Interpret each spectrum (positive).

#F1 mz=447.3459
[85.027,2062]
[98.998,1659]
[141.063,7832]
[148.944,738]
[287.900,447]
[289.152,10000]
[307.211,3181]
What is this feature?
Tentative composition C28H47O4+. This scan alone may not settle the call. Some main peaks are unassigned, so the spectrum may be mixed. RT 4399 s.

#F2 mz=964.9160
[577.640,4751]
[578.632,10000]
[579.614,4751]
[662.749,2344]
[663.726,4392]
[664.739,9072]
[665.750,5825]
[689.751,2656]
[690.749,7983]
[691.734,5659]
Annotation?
Tentative composition C61H120NO6+. The selected precursor is its M+2 isotope peak. RT 4423 s.

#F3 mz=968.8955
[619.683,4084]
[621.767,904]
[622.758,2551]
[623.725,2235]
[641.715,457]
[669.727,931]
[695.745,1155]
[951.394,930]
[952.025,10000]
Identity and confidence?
Tentative composition C63H118NO5+. This scan alone may not settle the call. RT 4396 s.

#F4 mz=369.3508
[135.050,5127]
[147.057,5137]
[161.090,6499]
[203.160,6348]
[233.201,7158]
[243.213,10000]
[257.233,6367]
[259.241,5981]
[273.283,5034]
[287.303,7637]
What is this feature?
Tentative composition C27H45+. This scan alone may not settle the call. Some main peaks are unassigned, so the spectrum may be mixed. RT 4385 s.

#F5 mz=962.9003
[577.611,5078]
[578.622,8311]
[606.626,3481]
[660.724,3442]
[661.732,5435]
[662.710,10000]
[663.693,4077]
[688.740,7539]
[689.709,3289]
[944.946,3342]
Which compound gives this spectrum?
Tentative composition C61H118NO6+. The selected precursor is its M+2 isotope peak. RT 4381 s.

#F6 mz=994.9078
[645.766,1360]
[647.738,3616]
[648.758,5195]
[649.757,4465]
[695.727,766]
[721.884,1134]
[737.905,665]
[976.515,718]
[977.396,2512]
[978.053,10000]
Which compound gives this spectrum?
Tentative composition C65H118NO5+. The selected precursor is its M+2 isotope peak. RT 4396 s.

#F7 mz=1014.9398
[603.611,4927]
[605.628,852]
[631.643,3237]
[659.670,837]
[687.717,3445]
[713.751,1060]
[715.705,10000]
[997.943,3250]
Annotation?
Tentative composition C65H124NO6+. RT 4412 s.

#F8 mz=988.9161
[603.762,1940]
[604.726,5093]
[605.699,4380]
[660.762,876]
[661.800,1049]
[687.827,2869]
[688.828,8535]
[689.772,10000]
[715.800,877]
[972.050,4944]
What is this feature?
Tentative composition C63H120NO6+. The selected precursor is its M+2 isotope peak. RT 4384 s.

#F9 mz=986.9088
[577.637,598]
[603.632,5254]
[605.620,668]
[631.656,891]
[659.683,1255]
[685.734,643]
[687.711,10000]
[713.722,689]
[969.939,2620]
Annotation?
Tentative composition C63H120NO6+. RT 4381 s.

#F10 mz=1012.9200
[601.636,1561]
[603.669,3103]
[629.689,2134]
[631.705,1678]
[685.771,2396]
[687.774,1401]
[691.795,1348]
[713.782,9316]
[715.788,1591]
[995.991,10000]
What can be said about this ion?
Tentative composition C65H120NO6+. The selected precursor is its M+2 isotope peak. RT 4387 s.

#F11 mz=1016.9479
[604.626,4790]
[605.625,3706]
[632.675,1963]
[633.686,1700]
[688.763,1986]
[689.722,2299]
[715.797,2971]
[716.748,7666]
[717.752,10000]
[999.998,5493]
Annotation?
Tentative composition C65H124NO6+. The selected precursor is its M+2 isotope peak. RT 4417 s.

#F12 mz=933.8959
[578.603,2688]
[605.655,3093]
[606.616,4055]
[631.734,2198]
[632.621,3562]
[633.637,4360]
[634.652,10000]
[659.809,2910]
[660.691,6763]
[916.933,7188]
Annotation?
Tentative composition C59H117N2O5+. This scan alone may not settle the call. RT 4419 s.
Peak assignments: 634.652 C42H84NO2+ | 606.616 C40H80NO2+

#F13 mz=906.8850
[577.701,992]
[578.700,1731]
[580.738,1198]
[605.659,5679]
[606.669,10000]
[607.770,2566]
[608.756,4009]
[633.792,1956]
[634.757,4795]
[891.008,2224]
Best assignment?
Tentative composition C58H116NO5+. This scan alone may not settle the call. RT 4430 s.

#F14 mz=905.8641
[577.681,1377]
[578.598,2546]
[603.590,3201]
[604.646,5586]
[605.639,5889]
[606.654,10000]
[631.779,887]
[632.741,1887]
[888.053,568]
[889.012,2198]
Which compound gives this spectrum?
Tentative composition C57H113N2O5+. This scan alone may not settle the call. RT 4377 s.

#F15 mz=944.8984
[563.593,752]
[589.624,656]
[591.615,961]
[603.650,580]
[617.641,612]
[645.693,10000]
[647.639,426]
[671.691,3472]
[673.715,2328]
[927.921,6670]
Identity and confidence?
Tentative composition C61H118NO5+. This scan alone may not settle the call. RT 4408 s.
Peak assignments: 645.693 C45H89O+

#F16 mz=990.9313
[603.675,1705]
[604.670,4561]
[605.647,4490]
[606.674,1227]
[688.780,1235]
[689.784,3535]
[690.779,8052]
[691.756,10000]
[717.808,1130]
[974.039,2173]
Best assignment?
Tentative composition C63H122NO6+. The selected precursor is its M+2 isotope peak. RT 4423 s.

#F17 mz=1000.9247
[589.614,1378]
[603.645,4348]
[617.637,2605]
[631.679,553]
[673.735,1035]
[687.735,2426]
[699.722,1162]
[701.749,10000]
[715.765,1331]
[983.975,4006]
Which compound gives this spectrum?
Composition C64H122NO6+; not identified further. RT 4403 s.

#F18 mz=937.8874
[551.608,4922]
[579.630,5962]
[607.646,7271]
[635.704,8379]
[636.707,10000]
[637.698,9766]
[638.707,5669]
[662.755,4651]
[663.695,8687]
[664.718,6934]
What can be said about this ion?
Tentative composition C58H117N2O6+. This ion alone may not settle the call. RT 4392 s.

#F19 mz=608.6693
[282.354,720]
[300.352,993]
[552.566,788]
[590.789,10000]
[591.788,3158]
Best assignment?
Tentative composition C41H86NO+. RT 4426 s.

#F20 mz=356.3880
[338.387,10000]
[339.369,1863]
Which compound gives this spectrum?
Tentative composition C23H50NO+. This scan alone may not settle the call. Some main peaks are unassigned, so the spectrum may be mixed. RT 4398 s.

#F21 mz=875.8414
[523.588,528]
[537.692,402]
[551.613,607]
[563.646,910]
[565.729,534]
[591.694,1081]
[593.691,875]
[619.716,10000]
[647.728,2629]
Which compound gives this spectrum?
Composition C57H111O5+; not identified further. This scan alone may not settle the call. RT 4413 s.

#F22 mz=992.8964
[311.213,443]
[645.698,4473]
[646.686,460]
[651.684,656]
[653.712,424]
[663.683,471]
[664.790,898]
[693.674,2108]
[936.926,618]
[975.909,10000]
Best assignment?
Tentative composition C65H118NO5+. This ion alone may not settle the call. RT 4371 s.

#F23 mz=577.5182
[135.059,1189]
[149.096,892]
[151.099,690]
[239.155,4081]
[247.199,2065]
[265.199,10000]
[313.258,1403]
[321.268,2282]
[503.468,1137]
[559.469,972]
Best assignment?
Tentative composition C37H69O4+. This scan alone may not settle the call. Some main peaks are unassigned, so the spectrum may be mixed. RT 4414 s.

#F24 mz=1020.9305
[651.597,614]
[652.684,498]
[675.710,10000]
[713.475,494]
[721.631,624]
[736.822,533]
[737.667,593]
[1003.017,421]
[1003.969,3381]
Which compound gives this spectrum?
Tentative composition C67H122NO5+. This scan alone may not settle the call. RT 4429 s.

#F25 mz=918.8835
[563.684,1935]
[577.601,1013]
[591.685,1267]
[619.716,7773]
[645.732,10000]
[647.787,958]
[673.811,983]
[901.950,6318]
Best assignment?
Tentative composition C59H116NO5+. This scan alone may not settle the call. RT 4407 s.

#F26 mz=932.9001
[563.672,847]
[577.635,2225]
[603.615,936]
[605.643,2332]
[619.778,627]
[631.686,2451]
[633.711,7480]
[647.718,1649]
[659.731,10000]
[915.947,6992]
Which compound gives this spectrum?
Tentative composition C60H118NO5+. This scan alone may not settle the call. RT 4424 s.

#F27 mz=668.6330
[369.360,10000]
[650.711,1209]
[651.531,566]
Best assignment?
Tentative composition C45H82NO2+. RT 4386 s.

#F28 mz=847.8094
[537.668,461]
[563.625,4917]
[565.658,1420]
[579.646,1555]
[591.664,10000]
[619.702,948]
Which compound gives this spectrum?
Tentative composition C55H107O5+. This scan alone may not settle the call. RT 4377 s.

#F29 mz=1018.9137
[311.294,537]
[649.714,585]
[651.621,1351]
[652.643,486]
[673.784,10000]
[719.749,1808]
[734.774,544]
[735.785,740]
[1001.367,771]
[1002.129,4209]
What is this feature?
Tentative composition C67H120NO5+. This scan alone may not settle the call. RT 4397 s.

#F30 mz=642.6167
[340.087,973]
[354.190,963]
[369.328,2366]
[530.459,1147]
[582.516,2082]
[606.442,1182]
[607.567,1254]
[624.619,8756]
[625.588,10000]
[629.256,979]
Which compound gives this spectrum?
Tentative composition C43H80NO2+. This scan alone may not settle the call. RT 4404 s.

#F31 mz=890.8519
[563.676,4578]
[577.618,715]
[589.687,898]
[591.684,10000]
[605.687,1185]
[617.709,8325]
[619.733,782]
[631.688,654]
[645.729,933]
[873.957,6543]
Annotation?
Tentative composition C57H112NO5+. This scan alone may not settle the call. RT 4373 s.

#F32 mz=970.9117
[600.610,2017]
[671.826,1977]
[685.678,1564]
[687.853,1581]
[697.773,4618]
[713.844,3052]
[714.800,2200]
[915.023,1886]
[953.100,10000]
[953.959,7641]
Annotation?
Tentative composition C63H120NO5+. This scan alone may not settle the call. RT 4420 s.

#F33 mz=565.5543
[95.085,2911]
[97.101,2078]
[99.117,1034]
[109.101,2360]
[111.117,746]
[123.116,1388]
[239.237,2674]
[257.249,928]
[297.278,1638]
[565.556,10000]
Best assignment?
Tentative formulas, best first: C37H73O3+ (score 0.71, explains 58%). The first would be C37H72O3 as [M+H]+. If C37H73O3+: main product ions: 297.278 C19H37O2+, 239.237 C16H31O+, 123.116 C9H15+, 111.117 C8H15+, 109.101 C8H13+, 99.117 C7H15+, 97.101 C7H13+, 95.085 C7H11+. RT 4385 s.

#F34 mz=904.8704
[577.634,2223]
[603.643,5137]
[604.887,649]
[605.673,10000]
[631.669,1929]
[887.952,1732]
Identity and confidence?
Tentative composition C58H114NO5+. This scan alone may not settle the call. RT 4401 s.

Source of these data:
Species: Homo sapiens
Acquired on: LTQ Orbitrap Velos
Method: lipidomics, positive mode
Material: Calu-3 2B4 cells
Treatment: MERS-CoV delta16 mutant infection
Time: 0 hours
Study: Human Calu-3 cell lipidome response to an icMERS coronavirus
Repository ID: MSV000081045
